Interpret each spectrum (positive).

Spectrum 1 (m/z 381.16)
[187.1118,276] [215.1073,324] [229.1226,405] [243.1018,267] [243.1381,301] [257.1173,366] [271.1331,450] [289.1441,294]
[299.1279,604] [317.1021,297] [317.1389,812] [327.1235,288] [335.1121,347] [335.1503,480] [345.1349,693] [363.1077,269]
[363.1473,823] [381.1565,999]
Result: Reads as calcium adduct ion (CaC13H31N3O5S+). tR 4.4 min.

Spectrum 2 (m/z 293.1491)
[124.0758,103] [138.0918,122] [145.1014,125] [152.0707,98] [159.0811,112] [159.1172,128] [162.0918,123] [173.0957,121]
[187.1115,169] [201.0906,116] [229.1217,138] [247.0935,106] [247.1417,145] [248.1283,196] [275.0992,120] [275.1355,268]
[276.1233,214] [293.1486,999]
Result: Low-mass fragments fit 159.1172 C12H15+, 152.0707 C8H10NO2+, 138.0918 C8H12NO+, 124.0758 C7H10NO+. tR 4.4 min.

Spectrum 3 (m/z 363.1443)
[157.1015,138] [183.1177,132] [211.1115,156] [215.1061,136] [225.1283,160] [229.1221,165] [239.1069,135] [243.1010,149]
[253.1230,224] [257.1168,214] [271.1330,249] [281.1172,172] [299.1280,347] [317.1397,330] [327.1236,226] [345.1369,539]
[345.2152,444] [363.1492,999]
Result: No annotation. tR 4.4 min.

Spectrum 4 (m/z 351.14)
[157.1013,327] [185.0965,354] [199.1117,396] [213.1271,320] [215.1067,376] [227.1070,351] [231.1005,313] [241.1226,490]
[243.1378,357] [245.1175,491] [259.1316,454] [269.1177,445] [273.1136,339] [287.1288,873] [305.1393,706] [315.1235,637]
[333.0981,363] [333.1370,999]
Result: No annotation. tR 4.4 min.

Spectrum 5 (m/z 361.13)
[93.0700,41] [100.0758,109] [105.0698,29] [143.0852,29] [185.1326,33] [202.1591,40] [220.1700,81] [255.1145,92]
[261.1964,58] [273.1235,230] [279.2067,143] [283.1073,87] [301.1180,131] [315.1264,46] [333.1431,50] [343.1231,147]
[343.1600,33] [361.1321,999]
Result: Reads as metal adduct ion. tR 4.4 min.

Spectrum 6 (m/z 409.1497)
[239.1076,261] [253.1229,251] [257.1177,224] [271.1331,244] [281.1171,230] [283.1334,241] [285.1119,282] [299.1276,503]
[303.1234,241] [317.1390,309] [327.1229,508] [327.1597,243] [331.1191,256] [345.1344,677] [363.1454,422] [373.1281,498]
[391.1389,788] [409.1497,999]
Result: Unassigned. tR 4.4 min.

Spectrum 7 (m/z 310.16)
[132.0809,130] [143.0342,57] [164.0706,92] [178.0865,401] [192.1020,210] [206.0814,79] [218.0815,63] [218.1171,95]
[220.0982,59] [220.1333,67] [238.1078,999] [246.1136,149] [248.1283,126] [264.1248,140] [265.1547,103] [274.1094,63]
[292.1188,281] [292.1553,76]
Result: Reads as calcium adduct ion (CaC11H30N2O3S+). tR 4.4 min.

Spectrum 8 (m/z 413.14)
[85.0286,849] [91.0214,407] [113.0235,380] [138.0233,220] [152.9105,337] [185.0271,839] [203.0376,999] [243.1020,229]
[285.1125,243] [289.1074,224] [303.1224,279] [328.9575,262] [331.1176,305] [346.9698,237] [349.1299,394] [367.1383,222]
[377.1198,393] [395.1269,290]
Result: Reads as metal adduct ion. tR 4.5 min.

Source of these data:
Source given for the study: environmental samples
Mass spectrometer: Q Exactive
Preparation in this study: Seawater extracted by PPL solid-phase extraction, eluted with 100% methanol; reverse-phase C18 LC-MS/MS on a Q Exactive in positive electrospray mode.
Latitude and longitude as deposited: 34.85 N, 121.43 W
Material: seawater dissolved organic matter
Extract: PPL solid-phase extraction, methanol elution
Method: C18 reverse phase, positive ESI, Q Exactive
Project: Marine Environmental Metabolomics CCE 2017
